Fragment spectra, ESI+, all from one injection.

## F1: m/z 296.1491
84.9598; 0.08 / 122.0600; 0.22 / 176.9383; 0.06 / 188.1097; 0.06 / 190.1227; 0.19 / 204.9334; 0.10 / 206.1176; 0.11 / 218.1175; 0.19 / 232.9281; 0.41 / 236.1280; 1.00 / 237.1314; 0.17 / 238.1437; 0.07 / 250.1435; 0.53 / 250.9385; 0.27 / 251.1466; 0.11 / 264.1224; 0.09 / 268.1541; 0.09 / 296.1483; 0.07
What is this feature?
C15H22NO5+; most likely C15H21NO5 as [M+H]+. No structure assigned. (p = 0.77). Observed at 195 s.
Assigned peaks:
- 122.0600 C7H8NO+ (loss of C8H14O4)
- 190.1227 C12H16NO+ (loss of C3H6O4)
- 206.1176 C12H16NO2+ (loss of C3H6O3)
- 218.1175 C13H16NO2+ (loss of C2H6O3)
- 236.1280 C13H18NO3+ (loss of C2H4O2)
- 238.1437 C13H20NO3+ (loss of C2H2O2)
- 250.1435 C14H20NO3+ (loss of CH2O2)
- 264.1224 C14H18NO4+ (loss of CH4O)
- 268.1541 C14H22NO4+ (loss of CO)
- 296.1483 C15H22NO5+ precursor

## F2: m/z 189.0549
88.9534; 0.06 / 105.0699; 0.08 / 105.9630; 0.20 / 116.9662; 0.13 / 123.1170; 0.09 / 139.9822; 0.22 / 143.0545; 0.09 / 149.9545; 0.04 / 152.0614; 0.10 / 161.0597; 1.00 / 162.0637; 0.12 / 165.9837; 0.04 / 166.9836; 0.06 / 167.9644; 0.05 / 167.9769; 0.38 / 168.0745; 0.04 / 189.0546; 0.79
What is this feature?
Tentative composition C11H9O3+. May be an in-source fragment. Observed at 182 s.

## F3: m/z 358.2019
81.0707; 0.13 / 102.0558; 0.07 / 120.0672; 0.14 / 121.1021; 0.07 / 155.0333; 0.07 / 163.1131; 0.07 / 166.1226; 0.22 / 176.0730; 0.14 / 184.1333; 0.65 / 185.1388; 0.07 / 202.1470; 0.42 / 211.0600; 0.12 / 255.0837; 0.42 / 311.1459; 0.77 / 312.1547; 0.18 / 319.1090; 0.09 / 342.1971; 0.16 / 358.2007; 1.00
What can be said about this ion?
By mass alone: 121.1021 C9H13+, 102.0558 C4H8NO2+, 81.0707 C6H9+. No confident formula. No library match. Observed at 192 s.

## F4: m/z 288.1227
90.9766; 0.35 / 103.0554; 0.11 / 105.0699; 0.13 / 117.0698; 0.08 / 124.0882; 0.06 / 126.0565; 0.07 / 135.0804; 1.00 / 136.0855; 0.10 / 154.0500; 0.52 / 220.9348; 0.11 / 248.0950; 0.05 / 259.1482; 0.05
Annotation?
C16H18NO4+; most likely C16H17NO4 as [M+H]+. No structure assigned. (p = 0.86). Observed at 195 s.
Assigned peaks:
- 105.0699 C8H9+ (loss of C8H9NO4)
- 117.0698 C9H9+ (loss of C7H9NO4)
- 135.0804 C9H11O+ (loss of C7H7NO3)
- 154.0500 C7H8NO3+ (loss of C9H10O)

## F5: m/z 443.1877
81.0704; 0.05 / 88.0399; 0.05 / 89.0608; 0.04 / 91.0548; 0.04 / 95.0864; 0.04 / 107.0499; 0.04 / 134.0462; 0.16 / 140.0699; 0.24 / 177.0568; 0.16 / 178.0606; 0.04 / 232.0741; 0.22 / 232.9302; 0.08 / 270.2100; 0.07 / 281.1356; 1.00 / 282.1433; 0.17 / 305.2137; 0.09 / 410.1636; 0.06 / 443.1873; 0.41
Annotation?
C19H32NaO10+; most likely C19H32O10 as [M+Na]+. No structure assigned. A better scan would help confirm this. (p = 0.88). Observed at 192 s.
Assigned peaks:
- 81.0704 C6H9+
- 91.0548 C7H7+
- 95.0864 C7H11+
- 107.0499 C7H7O+
- 232.0741 C13H12O4+•
- 281.1356 C13H22NaO5+ (loss of C6H10O5)
- 443.1873 C19H32NaO10+ precursor

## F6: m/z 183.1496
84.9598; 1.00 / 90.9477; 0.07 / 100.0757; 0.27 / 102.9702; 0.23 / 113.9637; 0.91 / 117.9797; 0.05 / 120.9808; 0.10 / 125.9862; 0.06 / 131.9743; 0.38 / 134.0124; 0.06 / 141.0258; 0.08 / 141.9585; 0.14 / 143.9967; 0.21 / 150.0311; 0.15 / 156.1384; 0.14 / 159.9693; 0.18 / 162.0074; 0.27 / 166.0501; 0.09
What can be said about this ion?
Ion formula C10H19N2O+; adduct and structure open. A better scan would help confirm this. Much of the strong signal is not assigned to this ion. Observed at 184 s.

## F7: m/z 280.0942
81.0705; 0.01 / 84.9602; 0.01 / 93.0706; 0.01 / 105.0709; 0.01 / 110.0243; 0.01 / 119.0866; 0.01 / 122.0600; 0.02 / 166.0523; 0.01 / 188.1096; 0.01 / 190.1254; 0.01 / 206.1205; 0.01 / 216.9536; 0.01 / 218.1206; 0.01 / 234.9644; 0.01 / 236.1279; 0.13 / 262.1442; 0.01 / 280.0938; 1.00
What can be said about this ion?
Ion formula C15H15NNaO3+; adduct and structure open. This ion alone may not settle the call. Observed at 187 s.

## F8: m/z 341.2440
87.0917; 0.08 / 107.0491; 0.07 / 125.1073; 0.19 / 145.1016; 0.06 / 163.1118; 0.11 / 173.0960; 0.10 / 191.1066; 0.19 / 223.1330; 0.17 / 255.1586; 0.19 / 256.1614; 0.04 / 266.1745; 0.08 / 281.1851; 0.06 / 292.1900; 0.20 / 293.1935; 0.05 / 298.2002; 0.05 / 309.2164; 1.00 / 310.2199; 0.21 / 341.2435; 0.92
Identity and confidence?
Mass differences fit CH4O to 309.2164. By mass alone: 145.1016 C11H13+, 125.1073 C7H13N2+, 87.0917 C4H11N2+. Tentative formulas, best first: C18H33N2O4+ (78% of fragment height). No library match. Observed at 188 s.

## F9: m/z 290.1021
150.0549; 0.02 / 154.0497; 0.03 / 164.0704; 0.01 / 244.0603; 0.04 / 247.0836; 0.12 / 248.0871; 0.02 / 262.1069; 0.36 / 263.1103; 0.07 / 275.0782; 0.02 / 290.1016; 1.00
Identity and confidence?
C15H16NO5+; most likely C15H15NO5 as [M+H]+. No structure assigned. (p = 0.78). Observed at 181 s.
Assigned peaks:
- 150.0549 C8H8NO2+ (loss of C7H8O3)
- 154.0497 C7H8NO3+ (loss of C8H8O2)
- 164.0704 C9H10NO2+ (loss of C6H6O3)
- 244.0603 C13H10NO4+ (loss of C2H6O)
- 247.0836 C13H13NO4+•
- 262.1069 C14H16NO4+ (loss of CO)
- 290.1016 C15H16NO5+ precursor

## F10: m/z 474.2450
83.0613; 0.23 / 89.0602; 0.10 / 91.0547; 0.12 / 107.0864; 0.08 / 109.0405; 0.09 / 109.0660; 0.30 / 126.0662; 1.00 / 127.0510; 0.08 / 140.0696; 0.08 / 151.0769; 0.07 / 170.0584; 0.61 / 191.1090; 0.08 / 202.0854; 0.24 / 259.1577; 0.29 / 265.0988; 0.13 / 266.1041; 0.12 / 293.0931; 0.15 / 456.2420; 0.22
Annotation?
By mass alone: 107.0864 C8H11+, 91.0547 C7H7+, 89.0602 C4H9O2+, 83.0613 C4H7N2+. No confident formula. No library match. Observed at 196 s.

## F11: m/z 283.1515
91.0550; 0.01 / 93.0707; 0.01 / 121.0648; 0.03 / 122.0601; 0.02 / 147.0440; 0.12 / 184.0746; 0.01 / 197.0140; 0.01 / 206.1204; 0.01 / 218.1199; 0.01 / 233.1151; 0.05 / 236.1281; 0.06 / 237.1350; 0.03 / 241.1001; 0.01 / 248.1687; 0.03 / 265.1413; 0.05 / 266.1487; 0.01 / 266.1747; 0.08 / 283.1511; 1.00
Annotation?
Ion formula C13H24NaO5+; adduct and structure open. Observed at 185 s.

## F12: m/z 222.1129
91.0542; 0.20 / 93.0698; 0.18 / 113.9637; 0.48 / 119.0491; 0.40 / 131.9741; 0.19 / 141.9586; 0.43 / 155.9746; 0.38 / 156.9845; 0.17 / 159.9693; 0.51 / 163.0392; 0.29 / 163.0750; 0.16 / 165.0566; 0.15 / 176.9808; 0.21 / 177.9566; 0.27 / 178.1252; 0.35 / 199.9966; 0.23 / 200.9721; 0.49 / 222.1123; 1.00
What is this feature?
Ion formula C12H16NO3+; adduct and structure open. A better scan would help confirm this. Much of the strong signal is not assigned to this ion. Observed at 186 s.

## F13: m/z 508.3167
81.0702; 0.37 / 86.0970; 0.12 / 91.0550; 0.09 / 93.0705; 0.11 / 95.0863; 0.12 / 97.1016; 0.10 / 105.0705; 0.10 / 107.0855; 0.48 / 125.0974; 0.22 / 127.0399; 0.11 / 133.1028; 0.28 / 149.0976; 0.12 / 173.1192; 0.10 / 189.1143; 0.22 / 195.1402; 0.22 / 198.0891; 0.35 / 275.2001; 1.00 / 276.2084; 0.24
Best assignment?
By mass alone: 127.0399 C6H7O3+, 107.0855 C8H11+, 105.0705 C8H9+, 97.1016 C7H13+, 95.0863 C7H11+, 93.0705 C7H9+, 91.0550 C7H7+, 86.0970 C5H12N+, 81.0702 C6H9+. No confident formula. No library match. Observed at 196 s.

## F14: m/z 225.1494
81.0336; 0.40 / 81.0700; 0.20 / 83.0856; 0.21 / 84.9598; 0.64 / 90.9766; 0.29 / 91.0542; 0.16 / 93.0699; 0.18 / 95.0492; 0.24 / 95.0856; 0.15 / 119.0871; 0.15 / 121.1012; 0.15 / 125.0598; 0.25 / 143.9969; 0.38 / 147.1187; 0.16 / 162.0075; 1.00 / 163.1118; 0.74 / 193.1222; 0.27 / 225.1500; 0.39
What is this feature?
C13H21O3+; most likely C13H20O3 as [M+H]+. No structure assigned. Observed at 184 s.

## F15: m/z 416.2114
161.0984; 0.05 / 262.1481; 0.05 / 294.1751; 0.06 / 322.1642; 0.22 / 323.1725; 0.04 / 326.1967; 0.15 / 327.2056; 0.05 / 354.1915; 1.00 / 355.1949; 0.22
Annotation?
Tentative formulas, best first: C20H34NO6S+ (90% of fragment height). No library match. Observed at 184 s.

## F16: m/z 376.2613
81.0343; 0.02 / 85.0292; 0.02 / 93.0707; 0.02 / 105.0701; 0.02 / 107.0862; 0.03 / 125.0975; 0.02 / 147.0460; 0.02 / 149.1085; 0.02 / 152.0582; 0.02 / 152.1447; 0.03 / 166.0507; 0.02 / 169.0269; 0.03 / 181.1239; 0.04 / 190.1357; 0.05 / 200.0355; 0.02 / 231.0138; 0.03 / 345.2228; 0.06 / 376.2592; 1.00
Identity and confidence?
By mass alone: 107.0862 C8H11+, 105.0701 C8H9+, 93.0707 C7H9+, 85.0292 C4H5O2+, 81.0343 C5H5O+. No confident formula. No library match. Observed at 191 s.

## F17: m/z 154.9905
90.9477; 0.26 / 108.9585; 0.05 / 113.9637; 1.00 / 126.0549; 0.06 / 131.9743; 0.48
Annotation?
Reads as inorganic or metal-containing ion. (p = 0.80). Observed at 184 s.

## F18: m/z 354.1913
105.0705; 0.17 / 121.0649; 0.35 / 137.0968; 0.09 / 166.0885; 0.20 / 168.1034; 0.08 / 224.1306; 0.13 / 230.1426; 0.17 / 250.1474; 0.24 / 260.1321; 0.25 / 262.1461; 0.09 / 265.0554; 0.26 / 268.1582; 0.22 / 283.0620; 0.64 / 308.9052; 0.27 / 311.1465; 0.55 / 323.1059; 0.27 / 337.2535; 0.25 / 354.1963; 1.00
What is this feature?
By mass alone: 137.0968 C9H13O+, 105.0705 C8H9+. No confident formula. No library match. Observed at 185 s.

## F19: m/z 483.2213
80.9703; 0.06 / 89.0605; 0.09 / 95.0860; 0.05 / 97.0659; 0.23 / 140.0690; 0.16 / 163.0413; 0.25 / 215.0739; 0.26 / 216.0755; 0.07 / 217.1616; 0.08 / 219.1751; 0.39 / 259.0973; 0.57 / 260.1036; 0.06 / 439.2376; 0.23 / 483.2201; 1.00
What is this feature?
Tentative composition C22H36NaO10+. A better scan would help confirm this. Observed at 183 s.

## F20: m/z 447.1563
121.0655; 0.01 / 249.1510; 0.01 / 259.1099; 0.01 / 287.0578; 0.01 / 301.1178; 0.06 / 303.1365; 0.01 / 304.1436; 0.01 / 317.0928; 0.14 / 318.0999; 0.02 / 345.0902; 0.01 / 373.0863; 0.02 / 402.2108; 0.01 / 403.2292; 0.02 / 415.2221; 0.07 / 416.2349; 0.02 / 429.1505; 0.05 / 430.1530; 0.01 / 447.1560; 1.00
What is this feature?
C20H28N2NaO6S+; most likely C20H28N2O6S as [M+Na]+. No structure assigned. A better scan would help confirm this. (p = 0.70). Observed at 181 s.
Assigned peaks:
- 121.0655 C8H9O+
- 249.1510 C12H25O3S+ (loss of C8H3N2NaO3)
- 317.0928 C14H18N2NaO3S+ (loss of C6H10O3)
- 345.0902 C17H17N2O4S+ (loss of C3H11NaO2)
- 447.1560 C20H28N2NaO6S+ precursor

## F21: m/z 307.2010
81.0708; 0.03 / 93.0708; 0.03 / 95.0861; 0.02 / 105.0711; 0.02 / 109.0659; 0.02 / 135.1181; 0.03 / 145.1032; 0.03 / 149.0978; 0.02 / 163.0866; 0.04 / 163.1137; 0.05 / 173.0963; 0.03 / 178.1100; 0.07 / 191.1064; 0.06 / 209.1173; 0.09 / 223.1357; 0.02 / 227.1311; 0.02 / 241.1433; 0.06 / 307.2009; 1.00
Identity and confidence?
Tentative composition C17H27N2O3+. This ion alone may not settle the call. (p = 0.64). Observed at 192 s.
Assigned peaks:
- 81.0708 C6H9+
- 93.0708 C7H9+
- 95.0861 C7H11+
- 163.0866 C9H11N2O+ (loss of C8H16O2)
- 173.0963 C12H13O+ (loss of C5H14N2O2)
- 178.1100 C10H14N2O+•
- 191.1064 C12H15O2+ (loss of C5H12N2O)
- 209.1173 C12H17O3+ (loss of C5H10N2)
- 223.1357 C16H17N+•
- 227.1311 C15H17NO+•
- 307.2009 C17H27N2O3+ precursor

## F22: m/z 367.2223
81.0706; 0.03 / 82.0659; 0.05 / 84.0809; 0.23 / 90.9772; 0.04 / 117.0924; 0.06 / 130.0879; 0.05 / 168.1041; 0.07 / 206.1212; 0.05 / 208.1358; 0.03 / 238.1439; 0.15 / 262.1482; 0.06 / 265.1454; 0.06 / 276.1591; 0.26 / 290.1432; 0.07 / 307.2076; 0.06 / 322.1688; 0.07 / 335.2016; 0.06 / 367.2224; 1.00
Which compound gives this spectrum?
Mass differences fit C3H9NO2 to 276.1591. By mass alone: 84.0809 C5H10N+, 82.0659 C5H8N+, 81.0706 C6H9+. Tentative formulas, best first: C19H31N2O5+ (40% of fragment height). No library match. Observed at 192 s.

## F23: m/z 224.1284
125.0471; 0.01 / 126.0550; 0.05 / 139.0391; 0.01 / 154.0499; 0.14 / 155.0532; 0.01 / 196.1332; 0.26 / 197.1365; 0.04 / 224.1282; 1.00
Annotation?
Tentative composition C12H18NO3+. (p = 0.59). Observed at 180 s.
Assigned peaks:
- 126.0550 C6H8NO2+ (loss of C6H10O)
- 139.0391 C7H7O3+ (loss of C5H11N)
- 154.0499 C7H8NO3+ (loss of C5H10)
- 196.1332 C11H18NO2+ (loss of CO)
- 224.1282 C12H18NO3+ precursor

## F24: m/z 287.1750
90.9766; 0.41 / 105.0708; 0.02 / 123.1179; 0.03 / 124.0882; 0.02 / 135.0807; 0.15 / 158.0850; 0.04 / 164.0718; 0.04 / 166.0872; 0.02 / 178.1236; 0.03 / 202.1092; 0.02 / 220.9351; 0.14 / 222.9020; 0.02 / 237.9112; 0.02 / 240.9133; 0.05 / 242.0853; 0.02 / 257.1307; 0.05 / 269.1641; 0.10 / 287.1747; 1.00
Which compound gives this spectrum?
Tentative composition C17H23N2O2+. A better scan would help confirm this. Observed at 188 s.

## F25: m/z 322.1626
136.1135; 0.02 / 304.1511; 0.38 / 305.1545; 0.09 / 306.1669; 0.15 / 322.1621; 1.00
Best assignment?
Tentative composition C15H25NNaO5+. (p = 0.51). Observed at 193 s.
Assigned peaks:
- 304.1511 C15H23NNaO4+ (loss of H2O)
- 322.1621 C15H25NNaO5+ precursor

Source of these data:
Organism or sample type: Zea mays with Bacillus subtilis
MS platform: Q-Exactive
Preparation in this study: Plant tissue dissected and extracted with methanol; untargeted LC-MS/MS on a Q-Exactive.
Material: corn plant tissue
Extract: methanol
Treatment: Bacillus subtilis inoculation
Title: Corn-Bacillus Interaction V
MassIVE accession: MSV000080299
